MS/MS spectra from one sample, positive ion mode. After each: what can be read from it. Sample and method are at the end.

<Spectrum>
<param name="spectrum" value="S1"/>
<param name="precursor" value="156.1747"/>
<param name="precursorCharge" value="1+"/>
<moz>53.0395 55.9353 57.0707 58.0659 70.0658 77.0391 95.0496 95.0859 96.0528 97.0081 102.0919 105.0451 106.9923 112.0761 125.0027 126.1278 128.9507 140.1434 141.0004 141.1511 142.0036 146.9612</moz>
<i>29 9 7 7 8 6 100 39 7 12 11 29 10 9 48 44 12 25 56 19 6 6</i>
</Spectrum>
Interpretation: Tentative composition C10H22N+. Much of the strong signal is not assigned to this ion. Observed at 3.1 min.

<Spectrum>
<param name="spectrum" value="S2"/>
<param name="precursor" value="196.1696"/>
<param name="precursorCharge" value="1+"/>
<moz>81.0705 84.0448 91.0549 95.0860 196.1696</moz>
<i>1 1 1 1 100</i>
<annotation>"C6H9+" "C4H6NO+" "C7H7+" "C7H11+" "precursor"</annotation>
</Spectrum>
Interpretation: Likely formula C12H21NO ([M+H]+, ion C12H22NO+). Confidence 0.72. Observed at 3.1 min.
Structure candidates for C12H21NO [M+H]+, most likely first: Calyxamine A, CC(=O)CC1=CC(C)(C)NC(C)(C)C1 0.09 | CC12CCC(CC1=CC(N)O)C2(C)C 0.05 | something else 0.86

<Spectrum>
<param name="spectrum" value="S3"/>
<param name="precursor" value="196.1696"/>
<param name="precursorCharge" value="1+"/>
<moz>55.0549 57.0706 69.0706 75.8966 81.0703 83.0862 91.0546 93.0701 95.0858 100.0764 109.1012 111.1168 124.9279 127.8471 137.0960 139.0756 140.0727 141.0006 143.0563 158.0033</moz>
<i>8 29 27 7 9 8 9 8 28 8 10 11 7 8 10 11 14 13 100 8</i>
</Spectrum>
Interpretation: Tentative composition C12H22NO+. Much of the strong signal is not assigned to this ion. Observed at 3.1 min.

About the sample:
Organism listed for the study: Water
Sample: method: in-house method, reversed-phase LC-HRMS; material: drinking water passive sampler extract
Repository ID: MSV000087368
